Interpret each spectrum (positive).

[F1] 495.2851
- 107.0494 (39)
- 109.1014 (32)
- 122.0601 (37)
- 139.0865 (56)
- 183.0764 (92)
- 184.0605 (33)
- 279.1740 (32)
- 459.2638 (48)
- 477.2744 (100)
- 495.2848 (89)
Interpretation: Ion C29H39N2O5+, likely [M+H]+ of C29H38N2O5; structure open. Estimated probability 0.88. Observed at 388 s.
Peaks: 107.0494 = C7H7O+; 109.1014 = C8H13+; 122.0601 = C7H8NO+; 139.0865 = C7H11N2O+; 183.0764 = C8H11N2O3+; 184.0605 = C8H10NO4+; 279.1740 = C20H23O+; 459.2638 = C29H35N2O3+ (loss of 2 H2O); 477.2744 = C29H37N2O4+ (loss of H2O); 495.2848 = precursor

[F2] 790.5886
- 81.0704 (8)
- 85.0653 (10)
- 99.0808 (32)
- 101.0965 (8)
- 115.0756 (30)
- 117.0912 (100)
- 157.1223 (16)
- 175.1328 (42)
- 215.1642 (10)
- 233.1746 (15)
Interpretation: Likely CC(O)COC(C)COC(C)COC(C)COC(C)COC(C)COC(C)COC(C)COC(C)COC(C)COC(C)COC(C)COC(C)CO (C39H80O14, [M+NH4]+). Class: Organooxygen compounds. Estimated probability 0.74. Observed at 393 s.
Structure candidates for C39H80O14 [M+NH4]+, most likely first: 74% CC(O)COC(C)COC(C)COC(C)COC(C)COC(C)COC(C)COC(C)COC(C)COC(C)COC(C)COC(C)COC(C)CO; 26% none of these
Peaks: 81.0704 = C6H9+; 85.0653 = C5H9O+; 99.0808 = C6H11O+; 101.0965 = C6H13O+; 115.0756 = C6H11O2+; 117.0912 = C6H13O2+; 157.1223 = C9H17O2+; 175.1328 = C9H19O3+; 215.1642 = C12H23O3+; 233.1746 = C12H25O4+

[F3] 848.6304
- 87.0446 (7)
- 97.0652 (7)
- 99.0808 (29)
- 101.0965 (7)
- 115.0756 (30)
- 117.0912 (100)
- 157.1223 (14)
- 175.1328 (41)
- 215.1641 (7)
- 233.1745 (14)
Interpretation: [M+NH4]+ of C42H86O15; best candidate, uncertain: CC(O)COC(C)COC(C)COC(C)COC(C)COC(C)COC(C)COC(C)COC(C)COC(C)COC(C)COC(C)COC(C)COC(C)CO. Class: Organooxygen compounds. Estimated probability 0.54. Observed at 398 s.
Structure candidates for C42H86O15 [M+NH4]+, most likely first: 54% CC(O)COC(C)COC(C)COC(C)COC(C)COC(C)COC(C)COC(C)COC(C)COC(C)COC(C)COC(C)COC(C)COC(C)CO; 8% OCCCOCCCOCCCOCCCOCCCOCCCOCCCOCCCOCCCOCCCOCCCOCCCOCCCOCCCO; 38% none of these
Peaks: 87.0446 = C4H7O2+; 97.0652 = C6H9O+; 99.0808 = C6H11O+; 101.0965 = C6H13O+; 115.0756 = C6H11O2+; 117.0912 = C6H13O2+; 157.1223 = C9H17O2+; 175.1328 = C9H19O3+; 215.1641 = C12H23O3+; 233.1745 = C12H25O4+

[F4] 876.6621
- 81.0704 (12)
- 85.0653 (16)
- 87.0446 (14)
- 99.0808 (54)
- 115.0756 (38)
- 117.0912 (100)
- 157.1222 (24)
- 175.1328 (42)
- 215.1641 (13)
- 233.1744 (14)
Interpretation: Ion C44H94NO15+, likely [M+NH4]+ of C44H90O15; structure open. Class: Organooxygen compounds. Estimated probability 0.82. Observed at 399 s.
Peaks: 81.0704 = C6H9+; 85.0653 = C5H9O+; 87.0446 = C4H7O2+; 99.0808 = C6H11O+; 115.0756 = C6H11O2+; 117.0912 = C6H13O2+; 157.1222 = C9H17O2+; 175.1328 = C9H19O3+; 215.1641 = C12H23O3+; 233.1744 = C12H25O4+

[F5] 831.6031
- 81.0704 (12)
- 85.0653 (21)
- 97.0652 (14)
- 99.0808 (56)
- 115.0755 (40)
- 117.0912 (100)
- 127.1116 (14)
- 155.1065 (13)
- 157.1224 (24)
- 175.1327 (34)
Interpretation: Likely CC(O)COC(C)COC(C)COC(C)COC(C)COC(C)COC(C)COC(C)COC(C)COC(C)COC(C)COC(C)COC(C)COC(C)CO (C42H86O15, [M+H]+). Class: Organooxygen compounds. Estimated probability 0.71. Observed at 400 s.
Structure candidates for C42H86O15 [M+H]+, most likely first: 71% CC(O)COC(C)COC(C)COC(C)COC(C)COC(C)COC(C)COC(C)COC(C)COC(C)COC(C)COC(C)COC(C)COC(C)CO; 3% OCCCOCCCOCCCOCCCOCCCOCCCOCCCOCCCOCCCOCCCOCCCOCCCOCCCOCCCO; 26% none of these
Peaks: 81.0704 = C6H9+; 85.0653 = C5H9O+; 97.0652 = C6H9O+; 99.0808 = C6H11O+; 115.0755 = C6H11O2+; 117.0912 = C6H13O2+; 127.1116 = C8H15O+; 155.1065 = C9H15O2+; 157.1224 = C9H17O2+; 175.1327 = C9H19O3+

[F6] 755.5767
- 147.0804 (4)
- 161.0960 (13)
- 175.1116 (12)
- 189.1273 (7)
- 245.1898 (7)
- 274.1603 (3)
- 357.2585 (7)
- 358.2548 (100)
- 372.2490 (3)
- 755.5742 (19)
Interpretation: Tentative formulas, best first: C42H79N2O9+ (97% of fragment height). Observed at 403 s.

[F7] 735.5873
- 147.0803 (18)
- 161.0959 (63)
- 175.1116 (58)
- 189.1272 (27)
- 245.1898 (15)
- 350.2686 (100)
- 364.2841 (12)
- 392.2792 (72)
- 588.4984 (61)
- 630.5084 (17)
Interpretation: Tentative formulas, best first: C43H79N2O7+ (100% of fragment height). Observed at 403 s.

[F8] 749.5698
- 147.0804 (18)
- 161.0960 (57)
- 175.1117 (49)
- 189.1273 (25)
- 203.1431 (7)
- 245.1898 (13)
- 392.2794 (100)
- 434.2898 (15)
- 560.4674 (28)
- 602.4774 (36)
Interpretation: Tentative formulas, best first: C43H77N2O8+ (97% of fragment height). Observed at 404 s.

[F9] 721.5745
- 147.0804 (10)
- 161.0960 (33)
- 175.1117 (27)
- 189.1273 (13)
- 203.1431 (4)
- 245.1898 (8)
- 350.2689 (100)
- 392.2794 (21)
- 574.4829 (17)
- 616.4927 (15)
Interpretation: Tentative formulas, best first: C42H77N2O7+ (100% of fragment height). Observed at 405 s.

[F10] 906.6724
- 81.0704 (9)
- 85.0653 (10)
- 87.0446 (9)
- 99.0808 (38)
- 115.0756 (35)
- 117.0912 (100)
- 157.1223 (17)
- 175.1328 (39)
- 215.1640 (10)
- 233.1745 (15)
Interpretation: Ion C45H96NO16+, likely [M+NH4]+ of C45H92O16; structure open. Class: Organooxygen compounds. Estimated probability 0.90. Observed at 405 s.
Structure candidates for C45H92O16 [M+NH4]+, most likely first: 47% CC(O)COC(C)COC(C)COC(C)COC(C)COC(C)COC(C)COC(C)COC(C)COC(C)COC(C)COC(C)COC(C)COC(C)COC(C)CO; 3% OCCCOCCCOCCCOCCCOCCCOCCCOCCCOCCCOCCCOCCCOCCCOCCCOCCCOCCCOCCCO (in silico); 50% none of these
Peaks: 81.0704 = C6H9+; 85.0653 = C5H9O+; 87.0446 = C4H7O2+; 99.0808 = C6H11O+; 115.0756 = C6H11O2+; 117.0912 = C6H13O2+; 157.1223 = C9H17O2+; 175.1328 = C9H19O3+; 215.1640 = C12H23O3+; 233.1745 = C12H25O4+

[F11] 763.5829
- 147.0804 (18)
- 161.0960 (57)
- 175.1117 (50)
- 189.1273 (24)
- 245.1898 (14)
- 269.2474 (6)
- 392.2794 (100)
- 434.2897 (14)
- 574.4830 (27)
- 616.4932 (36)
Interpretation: Ion formula probably C44H79N2O8+. Estimated probability 0.79. Observed at 408 s.
Peaks: 147.0804 = C10H11O+; 161.0960 = C11H13O+; 175.1117 = C12H15O+; 189.1273 = C13H17O+; 245.1898 = C17H25O+; 269.2474 = C17H33O2+; 392.2794 = C23H38NO4+; 434.2897 = C25H40NO5+; 574.4830 = C36H64NO4+; 616.4932 = C38H66NO5+

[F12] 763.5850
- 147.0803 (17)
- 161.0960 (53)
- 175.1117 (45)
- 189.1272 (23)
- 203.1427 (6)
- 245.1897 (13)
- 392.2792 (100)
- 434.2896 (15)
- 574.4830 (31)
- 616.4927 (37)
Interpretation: Ion formula probably C44H79N2O8+. Estimated probability 0.79. Observed at 409 s.
Peaks: 147.0803 = C10H11O+; 161.0960 = C11H13O+; 175.1117 = C12H15O+; 189.1272 = C13H17O+; 203.1427 = C14H19O+; 245.1897 = C17H25O+; 392.2792 = C23H38NO4+; 434.2896 = C25H40NO5+; 574.4830 = C36H64NO4+; 616.4927 = C38H66NO5+

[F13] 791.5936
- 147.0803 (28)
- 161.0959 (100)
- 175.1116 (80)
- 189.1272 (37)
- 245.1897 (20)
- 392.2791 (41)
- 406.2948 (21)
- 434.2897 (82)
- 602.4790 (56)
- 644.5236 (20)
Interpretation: Unassigned. Observed at 410 s.

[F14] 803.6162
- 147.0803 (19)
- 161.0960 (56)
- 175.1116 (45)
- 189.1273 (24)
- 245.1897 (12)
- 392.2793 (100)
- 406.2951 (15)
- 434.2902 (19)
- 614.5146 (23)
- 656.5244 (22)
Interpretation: No annotation. Observed at 411 s.

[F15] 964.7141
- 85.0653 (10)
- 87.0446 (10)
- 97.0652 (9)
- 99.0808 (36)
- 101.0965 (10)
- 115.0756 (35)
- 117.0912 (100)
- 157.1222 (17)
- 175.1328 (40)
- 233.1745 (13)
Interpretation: Likely CC(O)COC(C)COC(C)COC(C)COC(C)COC(C)COC(C)COC(C)COC(C)COC(C)COC(C)COC(C)COC(C)COC(C)COC(C)COC(C)CO (C48H98O17, [M+NH4]+). Class: Organooxygen compounds. Estimated probability 0.71. Observed at 411 s.
Structure candidates for C48H98O17 [M+NH4]+, most likely first: 71% CC(O)COC(C)COC(C)COC(C)COC(C)COC(C)COC(C)COC(C)COC(C)COC(C)COC(C)COC(C)COC(C)COC(C)COC(C)COC(C)CO; 9% OCCCOCCCOCCCOCCCOCCCOCCCOCCCOCCCOCCCOCCCOCCCOCCCOCCCOCCCOCCCOCCCO; 20% none of these
Peaks: 85.0653 = C5H9O+; 87.0446 = C4H7O2+; 97.0652 = C6H9O+; 99.0808 = C6H11O+; 101.0965 = C6H13O+; 115.0756 = C6H11O2+; 117.0912 = C6H13O2+; 157.1222 = C9H17O2+; 175.1328 = C9H19O3+; 233.1745 = C12H25O4+

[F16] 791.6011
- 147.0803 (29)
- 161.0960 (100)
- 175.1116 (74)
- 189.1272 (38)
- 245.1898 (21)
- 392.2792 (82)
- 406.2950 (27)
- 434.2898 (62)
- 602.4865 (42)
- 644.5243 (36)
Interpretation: No annotation. Observed at 412 s.

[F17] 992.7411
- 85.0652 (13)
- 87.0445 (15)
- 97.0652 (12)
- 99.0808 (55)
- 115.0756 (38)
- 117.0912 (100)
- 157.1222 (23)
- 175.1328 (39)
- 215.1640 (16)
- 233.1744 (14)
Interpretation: Ion formula probably C50H106NO17+. Estimated probability 0.59. Observed at 413 s.
Peaks: 85.0652 = C5H9O+; 87.0445 = C4H7O2+; 97.0652 = C6H9O+; 99.0808 = C6H11O+; 115.0756 = C6H11O2+; 117.0912 = C6H13O2+; 157.1222 = C9H17O2+; 175.1328 = C9H19O3+; 215.1640 = C12H23O3+; 233.1744 = C12H25O4+

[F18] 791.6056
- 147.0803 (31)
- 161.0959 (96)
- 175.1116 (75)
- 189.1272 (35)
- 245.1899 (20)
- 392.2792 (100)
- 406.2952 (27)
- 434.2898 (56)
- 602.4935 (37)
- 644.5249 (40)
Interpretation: No annotation. Observed at 413 s.

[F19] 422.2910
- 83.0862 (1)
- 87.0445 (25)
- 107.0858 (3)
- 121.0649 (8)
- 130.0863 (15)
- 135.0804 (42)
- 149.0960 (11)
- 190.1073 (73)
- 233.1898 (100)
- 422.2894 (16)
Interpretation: Ion formula probably C24H40NO5+. Estimated probability 0.89. Observed at 413 s.
Peaks: 87.0445 = C4H7O2+; 121.0649 = C8H9O+; 130.0863 = C6H12NO2+; 135.0804 = C9H11O+; 149.0960 = C10H13O+; 190.1073 = C8H16NO4+; 233.1898 = C16H25O+; 422.2894 = precursor

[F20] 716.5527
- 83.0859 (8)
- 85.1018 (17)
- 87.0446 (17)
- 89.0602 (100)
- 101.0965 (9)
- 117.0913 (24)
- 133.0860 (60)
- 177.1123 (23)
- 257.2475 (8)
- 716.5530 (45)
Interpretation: [M+NH4]+ of C36H74O12; a weak lead is CCCCCCCCCCCCCCOCCOCCOCCOCCOCCOCCOCCOCCOCCOCCOCCO or something close to it. Class: Organooxygen compounds. Estimated probability 0.66. Observed at 415 s.
Structure candidates for C36H74O12 [M+NH4]+, most likely first: 66% CCCCCCCCCCCCCCOCCOCCOCCOCCOCCOCCOCCOCCOCCOCCOCCO; 34% none of these
Peaks: 83.0859 = C6H11+; 85.1018 = C6H13+; 87.0446 = C4H7O2+; 89.0602 = C4H9O2+; 101.0965 = C6H13O+; 117.0913 = C6H13O2+; 133.0860 = C6H13O3+; 177.1123 = C8H17O4+; 257.2475 = C16H33O2+; 716.5530 = precursor

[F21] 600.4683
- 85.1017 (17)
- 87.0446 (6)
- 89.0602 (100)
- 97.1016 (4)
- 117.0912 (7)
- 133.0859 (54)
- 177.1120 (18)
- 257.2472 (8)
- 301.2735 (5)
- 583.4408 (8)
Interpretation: [M+NH4]+ of C30H62O10; a weak lead is CCCCCCCCCCOCC(C)OCC(C)OCCOCCOCCOCCOCCOCCOCCO or something close to it. Class: Organooxygen compounds. Estimated probability 0.50. Observed at 415 s.
Structure candidates for C30H62O10 [M+NH4]+, most likely first: 50% CCCCCCCCCCOCC(C)OCC(C)OCCOCCOCCOCCOCCOCCOCCO; 3% Polidocanol, CCCCCCCCCCCCOCCOCCOCCOCCOCCOCCOCCOCCOCCO; 47% none of these
Peaks: 85.1017 = C6H13+; 87.0446 = C4H7O2+; 89.0602 = C4H9O2+; 97.1016 = C7H13+; 117.0912 = C6H13O2+; 133.0859 = C6H13O3+; 177.1120 = C8H17O4+; 257.2472 = C16H33O2+; 301.2735 = C18H37O3+; 583.4408 = C30H63O10+ (loss of NH3)

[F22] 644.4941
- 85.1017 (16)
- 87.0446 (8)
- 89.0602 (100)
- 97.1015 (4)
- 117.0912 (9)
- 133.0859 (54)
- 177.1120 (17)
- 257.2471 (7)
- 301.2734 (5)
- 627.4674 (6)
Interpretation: [M+NH4]+ of C32H66O11; a weak lead is CCCCCCCCCCCCOCCOCCOCCOCCOCCOCCOCCOCCOCCOCCO or something close to it. Class: Organooxygen compounds. Estimated probability 0.67. Observed at 415 s.
Structure candidates for C32H66O11 [M+NH4]+, most likely first: 67% CCCCCCCCCCCCOCCOCCOCCOCCOCCOCCOCCOCCOCCOCCO; 3% CC(C)CC(C)CC(CC(C)C)OCCOCCOCCOCCOCCOCCOCCOCCOCCOCCO; 30% none of these
Peaks: 85.1017 = C6H13+; 87.0446 = C4H7O2+; 89.0602 = C4H9O2+; 97.1015 = C7H13+; 117.0912 = C6H13O2+; 133.0859 = C6H13O3+; 177.1120 = C8H17O4+; 257.2471 = C16H33O2+; 301.2734 = C18H37O3+; 627.4674 = C32H67O11+ (loss of NH3)

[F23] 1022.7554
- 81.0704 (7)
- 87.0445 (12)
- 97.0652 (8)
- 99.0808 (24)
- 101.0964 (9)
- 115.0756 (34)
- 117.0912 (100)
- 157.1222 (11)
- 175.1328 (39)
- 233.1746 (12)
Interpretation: [M+NH4]+ of C51H104O18; best candidate, uncertain: CC(O)COC(C)COC(C)COC(C)COC(C)COC(C)COC(C)COC(C)COC(C)COC(C)COC(C)COC(C)COC(C)COC(C)COC(C)COC(C)COC(C)CO. Estimated probability 0.60. Observed at 416 s.
Structure candidates for C51H104O18 [M+NH4]+, most likely first: 60% CC(O)COC(C)COC(C)COC(C)COC(C)COC(C)COC(C)COC(C)COC(C)COC(C)COC(C)COC(C)COC(C)COC(C)COC(C)COC(C)COC(C)CO; 40% none of these
Peaks: 81.0704 = C6H9+; 87.0445 = C4H7O2+; 97.0652 = C6H9O+; 99.0808 = C6H11O+; 101.0964 = C6H13O+; 115.0756 = C6H11O2+; 117.0912 = C6H13O2+; 157.1222 = C9H17O2+; 175.1328 = C9H19O3+; 233.1746 = C12H25O4+

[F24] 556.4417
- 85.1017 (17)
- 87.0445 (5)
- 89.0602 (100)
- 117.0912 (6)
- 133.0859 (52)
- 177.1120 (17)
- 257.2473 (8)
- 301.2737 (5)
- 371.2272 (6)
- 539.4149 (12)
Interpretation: [M+NH4]+ of C28H58O9; a weak lead is Octaethylene glycol monododecyl ether, CCCCCCCCCCCCOCCOCCOCCOCCOCCOCCOCCOCCO or something close to it. Class: Organooxygen compounds. Estimated probability 0.58. Observed at 417 s.
Structure candidates for C28H58O9 [M+NH4]+, most likely first: 58% Octaethylene glycol monododecyl ether, CCCCCCCCCCCCOCCOCCOCCOCCOCCOCCOCCOCCO; 42% none of these
Peaks: 85.1017 = C6H13+; 87.0445 = C4H7O2+; 89.0602 = C4H9O2+; 117.0912 = C6H13O2+; 133.0859 = C6H13O3+; 177.1120 = C8H17O4+; 257.2473 = C16H33O2+; 301.2737 = C18H37O3+; 371.2272 = C16H35O9+; 539.4149 = C28H59O9+ (loss of NH3)

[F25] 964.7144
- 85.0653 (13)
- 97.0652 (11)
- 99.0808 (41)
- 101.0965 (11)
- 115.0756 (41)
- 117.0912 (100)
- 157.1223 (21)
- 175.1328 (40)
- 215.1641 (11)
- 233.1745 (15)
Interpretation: Likely CC(O)COC(C)COC(C)COC(C)COC(C)COC(C)COC(C)COC(C)COC(C)COC(C)COC(C)COC(C)COC(C)COC(C)COC(C)COC(C)CO (C48H98O17, [M+NH4]+). Class: Organooxygen compounds. Estimated probability 0.71. Observed at 417 s.
Structure candidates for C48H98O17 [M+NH4]+, most likely first: 71% CC(O)COC(C)COC(C)COC(C)COC(C)COC(C)COC(C)COC(C)COC(C)COC(C)COC(C)COC(C)COC(C)COC(C)COC(C)COC(C)CO; 9% OCCCOCCCOCCCOCCCOCCCOCCCOCCCOCCCOCCCOCCCOCCCOCCCOCCCOCCCOCCCOCCCO; 20% none of these
Peaks: 85.0653 = C5H9O+; 97.0652 = C6H9O+; 99.0808 = C6H11O+; 101.0965 = C6H13O+; 115.0756 = C6H11O2+; 117.0912 = C6H13O2+; 157.1223 = C9H17O2+; 175.1328 = C9H19O3+; 215.1641 = C12H23O3+; 233.1745 = C12H25O4+

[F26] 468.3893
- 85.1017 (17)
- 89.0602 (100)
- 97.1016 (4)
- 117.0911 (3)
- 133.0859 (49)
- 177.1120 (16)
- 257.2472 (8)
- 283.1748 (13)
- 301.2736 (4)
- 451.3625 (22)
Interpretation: Ion C24H54NO7+, likely [M+NH4]+ of C24H50O7; structure open. Class: Organooxygen compounds. Estimated probability 0.82. Observed at 417 s.
Structure candidates for C24H50O7 [M+NH4]+, most likely first: 38% Hexaethylene glycol monododecyl ether, CCCCCCCCCCCCOCCOCCOCCOCCOCCOCCO; 5% CCCCCCCCCCC(C)OCCOCCOCCOCCOCCOCCO (in silico); 57% none of these
Peaks: 85.1017 = C6H13+; 257.2472 = C16H33O2+; 283.1748 = C12H27O7+; 451.3625 = C24H51O7+ (loss of NH3)

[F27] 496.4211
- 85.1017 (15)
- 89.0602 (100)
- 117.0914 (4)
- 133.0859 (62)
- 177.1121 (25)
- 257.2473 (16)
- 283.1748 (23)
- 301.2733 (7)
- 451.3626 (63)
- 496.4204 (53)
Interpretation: [M+NH4]+ of C26H54O7; a weak lead is 3,6,9,12,15,18-Hexaoxadotriacontan-1-ol, CCCCCCCCCCCCCCOCCOCCOCCOCCOCCOCCO or something close to it. Class: Organooxygen compounds. Estimated probability 0.60. Observed at 417 s.
Structure candidates for C26H54O7 [M+NH4]+, most likely first: 60% 3,6,9,12,15,18-Hexaoxadotriacontan-1-ol, CCCCCCCCCCCCCCOCCOCCOCCOCCOCCOCCO; 40% none of these
Peaks: 85.1017 = C6H13+; 117.0914 = C6H13O2+; 257.2473 = C16H33O2+; 283.1748 = C12H27O7+; 451.3626 = C24H51O7+ (loss of C2H7N); 496.4204 = precursor

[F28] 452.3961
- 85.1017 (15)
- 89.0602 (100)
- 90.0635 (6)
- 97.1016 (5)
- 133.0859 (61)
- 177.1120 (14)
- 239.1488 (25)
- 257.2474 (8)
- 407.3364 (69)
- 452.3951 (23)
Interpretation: [M+NH4]+ of C24H50O6; a weak lead is CCCCCCCCCCCCCCOCCOCCOCCOCCOCCO or something close to it. Class: Organooxygen compounds. Estimated probability 0.70. Observed at 417 s.
Structure candidates for C24H50O6 [M+NH4]+, most likely first: 70% CCCCCCCCCCCCCCOCCOCCOCCOCCOCCO; 30% none of these
Peaks: 85.1017 = C6H13+; 97.1016 = C7H13+; 239.1488 = C10H23O6+; 407.3364 = C22H47O6+ (loss of C2H7N); 452.3951 = precursor

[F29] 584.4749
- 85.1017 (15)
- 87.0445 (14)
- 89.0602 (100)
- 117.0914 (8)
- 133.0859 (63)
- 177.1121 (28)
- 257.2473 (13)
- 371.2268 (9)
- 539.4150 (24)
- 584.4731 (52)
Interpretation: [M+NH4]+ of C30H62O9; a weak lead is CCCCCCCCCCCCCCOCCOCCOCCOCCOCCOCCOCCOCCO or something close to it. Class: Organooxygen compounds. Estimated probability 0.63. Observed at 419 s.
Structure candidates for C30H62O9 [M+NH4]+, most likely first: 63% CCCCCCCCCCCCCCOCCOCCOCCOCCOCCOCCOCCOCCO; 37% none of these
Peaks: 85.1017 = C6H13+; 87.0445 = C4H7O2+; 89.0602 = C4H9O2+; 117.0914 = C6H13O2+; 133.0859 = C6H13O3+; 177.1121 = C8H17O4+; 257.2473 = C16H33O2+; 371.2268 = C16H35O9+; 539.4150 = C28H59O9+ (loss of C2H7N); 584.4731 = precursor

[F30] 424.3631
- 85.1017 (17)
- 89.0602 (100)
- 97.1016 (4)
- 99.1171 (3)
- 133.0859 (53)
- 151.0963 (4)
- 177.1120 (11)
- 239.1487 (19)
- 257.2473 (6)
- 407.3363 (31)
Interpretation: [M+NH4]+ of C22H46O6; a weak lead is Laureth-5, CCCCCCCCCCCCOCCOCCOCCOCCOCCO or something close to it. Class: Organooxygen compounds. Estimated probability 0.68. Observed at 419 s.
Structure candidates for C22H46O6 [M+NH4]+, most likely first: 68% Laureth-5, CCCCCCCCCCCCOCCOCCOCCOCCOCCO; 32% none of these
Peaks: 85.1017 = C6H13+; 239.1487 = C10H23O6+; 407.3363 = C22H47O6+ (loss of NH3)

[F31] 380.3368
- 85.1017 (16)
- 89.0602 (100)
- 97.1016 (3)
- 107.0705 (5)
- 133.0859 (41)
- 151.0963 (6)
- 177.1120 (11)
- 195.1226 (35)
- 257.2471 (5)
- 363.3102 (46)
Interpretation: [M+NH4]+ of C20H42O5; probably 3,6,9,12-Tetraoxatetracosan-1-ol, CCCCCCCCCCCCOCCOCCOCCOCCO or a near isomer. Class: Organooxygen compounds. Estimated probability 0.73. Observed at 419 s.
Structure candidates for C20H42O5 [M+NH4]+, most likely first: 73% 3,6,9,12-Tetraoxatetracosan-1-ol, CCCCCCCCCCCCOCCOCCOCCOCCO; 6% 2-[2-[2-[2-(3-methylundecoxy)ethoxy]ethoxy]ethoxy]ethanol, CCCCCCCCC(C)CCOCCOCCOCCOCCO; 21% none of these
Peaks: 85.1017 = C6H13+; 107.0705 = C4H11O3+; 151.0963 = C6H15O4+; 195.1226 = C8H19O5+; 363.3102 = C20H43O5+ (loss of NH3)

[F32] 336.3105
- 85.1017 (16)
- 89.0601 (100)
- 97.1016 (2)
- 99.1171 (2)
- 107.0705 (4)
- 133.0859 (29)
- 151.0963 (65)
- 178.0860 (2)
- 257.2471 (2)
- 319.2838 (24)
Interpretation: [M+NH4]+ of C18H38O4; a weak lead is Triethylene Glycol Monododecyl Ether, CCCCCCCCCCCCOCCOCCOCCO or something close to it. Class: Organooxygen compounds. Estimated probability 0.64. Observed at 419 s.
Structure candidates for C18H38O4 [M+NH4]+, most likely first: 64% Triethylene Glycol Monododecyl Ether, CCCCCCCCCCCCOCCOCCOCCO; 6% 2-[2-[2-(10-methylundecoxy)ethoxy]ethoxy]ethanol, CC(C)CCCCCCCCCOCCOCCOCCO; 5% 2-[2-[2-(3-methylundecoxy)ethoxy]ethoxy]ethanol, CCCCCCCCC(C)CCOCCOCCOCCO; 4% 2-[2-[2-(9-methylundecoxy)ethoxy]ethoxy]ethanol, CCC(C)CCCCCCCCOCCOCCOCCO; 3% 2-[2-[2-(5-methylundecoxy)ethoxy]ethoxy]ethanol, CCCCCCC(C)CCCCOCCOCCOCCO; 18% none of these
Peaks: 85.1017 = C6H13+; 107.0705 = C4H11O3+; 151.0963 = C6H15O4+; 319.2838 = C18H39O4+ (loss of NH3)

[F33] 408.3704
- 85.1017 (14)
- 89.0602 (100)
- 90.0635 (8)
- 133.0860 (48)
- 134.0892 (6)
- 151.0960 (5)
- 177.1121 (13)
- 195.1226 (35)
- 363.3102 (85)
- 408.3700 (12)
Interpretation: [M+NH4]+ of C22H46O5; a weak lead is 2-[2-[2-(2-tetradecoxyethoxy)ethoxy]ethoxy]ethanol, CCCCCCCCCCCCCCOCCOCCOCCOCCO or something close to it. Estimated probability 0.52. Observed at 420 s.
Structure candidates for C22H46O5 [M+NH4]+, most likely first: 52% 2-[2-[2-(2-tetradecoxyethoxy)ethoxy]ethoxy]ethanol, CCCCCCCCCCCCCCOCCOCCOCCOCCO; 48% none of these
Peaks: 85.1017 = C6H13+; 151.0960 = C6H15O4+; 195.1226 = C8H19O5+; 363.3102 = C20H43O5+ (loss of C2H7N); 408.3700 = precursor

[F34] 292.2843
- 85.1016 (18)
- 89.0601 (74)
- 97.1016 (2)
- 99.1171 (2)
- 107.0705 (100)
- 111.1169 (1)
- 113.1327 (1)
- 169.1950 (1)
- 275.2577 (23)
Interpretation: [M+NH4]+ of C16H34O3; a weak lead is 2-(2-dodecoxyethoxy)ethanol, CCCCCCCCCCCCOCCOCCO or something close to it. Class: Organooxygen compounds. Estimated probability 0.54. Observed at 420 s.
Structure candidates for C16H34O3 [M+NH4]+, most likely first: 54% 2-(2-dodecoxyethoxy)ethanol, CCCCCCCCCCCCOCCOCCO; 4% 2-[2-(10-methylundecoxy)ethoxy]ethanol, CC(C)CCCCCCCCCOCCOCCO; 3% 2-[2-(9-methylundecoxy)ethoxy]ethanol, CCC(C)CCCCCCCCOCCOCCO; 39% none of these
Peaks: 85.1016 = C6H13+; 107.0705 = C4H11O3+; 275.2577 = C16H35O3+ (loss of NH3)

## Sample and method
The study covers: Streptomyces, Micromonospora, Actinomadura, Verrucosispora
Instrument: Q Exactive
Material: bacterial culture crude extract
Method: Q Exactive, C18, positive mode
Strain: PTE-010
Extract: ethyl acetate
Time: 7 days
Medium: medium A1
Data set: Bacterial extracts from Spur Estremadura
